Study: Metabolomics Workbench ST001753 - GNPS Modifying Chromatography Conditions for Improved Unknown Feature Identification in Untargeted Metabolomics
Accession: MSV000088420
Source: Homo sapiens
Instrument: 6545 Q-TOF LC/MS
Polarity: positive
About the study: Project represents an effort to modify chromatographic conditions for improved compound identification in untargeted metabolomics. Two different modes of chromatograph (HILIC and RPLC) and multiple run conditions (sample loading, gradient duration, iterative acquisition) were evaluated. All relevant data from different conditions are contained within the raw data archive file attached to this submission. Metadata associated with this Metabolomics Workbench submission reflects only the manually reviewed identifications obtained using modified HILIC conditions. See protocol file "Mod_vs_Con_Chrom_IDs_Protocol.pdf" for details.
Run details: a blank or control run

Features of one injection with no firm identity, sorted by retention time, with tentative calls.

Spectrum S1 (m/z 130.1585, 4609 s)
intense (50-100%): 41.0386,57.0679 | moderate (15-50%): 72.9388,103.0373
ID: Composition C8H20N+; not identified further.

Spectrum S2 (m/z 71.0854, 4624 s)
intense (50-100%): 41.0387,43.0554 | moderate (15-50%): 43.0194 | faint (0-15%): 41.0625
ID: Composition C5H11+; not identified further. This scan alone may not settle the call. (p = 0.91).
Peak assignments: 43.0554 = C3H7+ loss of C2H4; 41.0387 = C3H5+ loss of C2H6

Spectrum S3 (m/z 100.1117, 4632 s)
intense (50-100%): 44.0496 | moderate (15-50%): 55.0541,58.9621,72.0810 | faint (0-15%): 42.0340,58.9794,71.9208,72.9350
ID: Ion C6H14N+, likely [M+H]+ of C6H13N; structure open. (p = 0.86).
Peak assignments: 72.0810 = C4H10N+ loss of C2H4; 55.0541 = C4H7+ loss of C2H7N; 44.0496 = C2H6N+ loss of C4H8; 42.0340 = C2H4N+ loss of C4H10

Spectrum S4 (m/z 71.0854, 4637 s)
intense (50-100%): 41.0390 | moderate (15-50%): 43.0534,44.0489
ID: Composition C5H11+; not identified further. This scan alone may not settle the call. (p = 0.90).
Peak assignments: 43.0534 = C3H7+ loss of C2H4; 41.0390 = C3H5+ loss of C2H6

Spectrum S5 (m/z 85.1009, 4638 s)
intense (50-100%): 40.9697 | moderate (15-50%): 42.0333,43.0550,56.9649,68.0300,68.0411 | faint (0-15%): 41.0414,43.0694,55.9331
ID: Composition C6H13+; not identified further. Some main peaks are unassigned, so the spectrum may be mixed.

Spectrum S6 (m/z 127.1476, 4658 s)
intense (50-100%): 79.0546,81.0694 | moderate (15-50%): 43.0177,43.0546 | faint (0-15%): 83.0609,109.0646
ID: Best ion formula, uncertain: C9H19+. This spectrum alone may not be enough to confirm it. Some main peaks are unassigned, so the spectrum may be mixed.

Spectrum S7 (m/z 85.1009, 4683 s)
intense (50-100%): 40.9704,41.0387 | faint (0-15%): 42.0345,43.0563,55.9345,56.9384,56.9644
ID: Composition C6H13+; not identified further. Some main peaks are unassigned, so the spectrum may be mixed.

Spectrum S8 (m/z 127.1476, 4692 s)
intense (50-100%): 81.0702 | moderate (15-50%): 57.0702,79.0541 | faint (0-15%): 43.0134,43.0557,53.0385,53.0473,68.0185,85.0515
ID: Composition C9H19+; not identified further. Some main peaks are unassigned, so the spectrum may be mixed.

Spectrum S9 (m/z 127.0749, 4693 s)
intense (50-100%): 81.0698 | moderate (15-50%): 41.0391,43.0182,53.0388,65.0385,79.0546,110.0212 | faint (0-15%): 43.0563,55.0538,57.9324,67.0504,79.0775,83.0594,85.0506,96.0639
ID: Ion C7H11O2+, likely [M+H]+ of C7H10O2; structure open. (p = 0.87).
Peak assignments: 81.0698 = C6H9+ loss of CH2O2; 79.0546 = C6H7+ loss of CH4O2; 65.0385 = C5H5+ loss of C2H6O2; 55.0538 = C4H7+ loss of C3H4O2; 53.0388 = C4H5+ loss of C3H6O2; 43.0182 = C2H3O+ loss of C5H8O; 41.0391 = C3H5+ loss of C4H6O2

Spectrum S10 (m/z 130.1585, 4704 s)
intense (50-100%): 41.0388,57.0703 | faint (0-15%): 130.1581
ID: Composition C8H20N+; not identified further. This scan alone may not settle the call. (p = 0.97).
Peak assignments: 130.1581 = precursor; 57.0703 = C4H9+ loss of C4H11N; 41.0388 = C3H5+ loss of C5H15N

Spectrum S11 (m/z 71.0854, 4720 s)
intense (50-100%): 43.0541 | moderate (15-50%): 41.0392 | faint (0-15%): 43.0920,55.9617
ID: Composition C5H11+; not identified further. (p = 1.00).
Peak assignments: 43.0541 = C3H7+ loss of C2H4; 41.0392 = C3H5+ loss of C2H6

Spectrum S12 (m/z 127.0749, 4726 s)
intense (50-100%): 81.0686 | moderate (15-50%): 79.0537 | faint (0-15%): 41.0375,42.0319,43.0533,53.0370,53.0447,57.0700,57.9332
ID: Best ion formula, uncertain: C7H11O2+. This spectrum alone may not be enough to confirm it.

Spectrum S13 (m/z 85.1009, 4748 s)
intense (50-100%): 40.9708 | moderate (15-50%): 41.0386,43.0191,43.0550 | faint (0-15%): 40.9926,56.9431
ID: Composition C6H13+; not identified further.

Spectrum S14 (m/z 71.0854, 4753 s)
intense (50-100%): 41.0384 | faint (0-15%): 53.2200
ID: Composition C5H11+; not identified further. (p = 0.99).
Peak assignments: 41.0384 = C3H5+ loss of C2H6

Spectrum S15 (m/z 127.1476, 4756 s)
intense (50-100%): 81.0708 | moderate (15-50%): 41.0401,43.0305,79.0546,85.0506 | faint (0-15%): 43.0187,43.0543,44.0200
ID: Best ion formula, uncertain: C9H19+. This spectrum alone may not be enough to confirm it. Some main peaks are unassigned, so the spectrum may be mixed.

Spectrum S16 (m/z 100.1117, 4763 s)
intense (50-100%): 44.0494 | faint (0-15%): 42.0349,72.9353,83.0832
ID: Ion C6H14N+, likely [M+H]+ of C6H13N; structure open. (p = 0.85).
Candidates for C6H13N [M+H]+, with the chance of each: 0.25 CC1CCCCN1; 0.11 3-methylidenepentan-2-amine, C=C(CC)C(C)N; 0.08 3-methylpiperidine, CC1CCCNC1; 0.06 Cyclohexylamine, NC1CCCCC1; 0.50 none of these
Peak assignments: 44.0494 = C2H6N+ loss of C4H8; 42.0349 = C2H4N+ loss of C4H10

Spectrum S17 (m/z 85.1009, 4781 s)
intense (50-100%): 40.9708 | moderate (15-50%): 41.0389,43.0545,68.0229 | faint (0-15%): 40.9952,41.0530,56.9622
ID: Composition C6H13+; not identified further.

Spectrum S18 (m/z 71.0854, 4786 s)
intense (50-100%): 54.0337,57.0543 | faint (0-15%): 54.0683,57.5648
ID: Best ion formula, uncertain: C5H11+. Some main peaks are unassigned, so the spectrum may be mixed.

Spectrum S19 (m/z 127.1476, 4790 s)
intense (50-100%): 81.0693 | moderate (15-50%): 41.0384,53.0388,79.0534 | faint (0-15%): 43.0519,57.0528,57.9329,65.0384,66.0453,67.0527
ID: Composition C9H19+; not identified further. Some main peaks are unassigned, so the spectrum may be mixed.

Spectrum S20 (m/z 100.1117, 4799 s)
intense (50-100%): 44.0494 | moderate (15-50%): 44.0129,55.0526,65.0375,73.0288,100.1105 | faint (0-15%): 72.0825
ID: Composition C6H14N+; not identified further. This scan alone may not settle the call.

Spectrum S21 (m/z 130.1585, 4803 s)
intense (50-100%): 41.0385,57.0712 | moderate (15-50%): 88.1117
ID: Composition C8H20N+; not identified further.

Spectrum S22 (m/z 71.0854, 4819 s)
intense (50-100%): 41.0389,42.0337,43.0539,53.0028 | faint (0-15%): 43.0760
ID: Composition C5H11+; not identified further. (p = 0.98).
Peak assignments: 43.0539 = C3H7+ loss of C2H4; 41.0389 = C3H5+ loss of C2H6
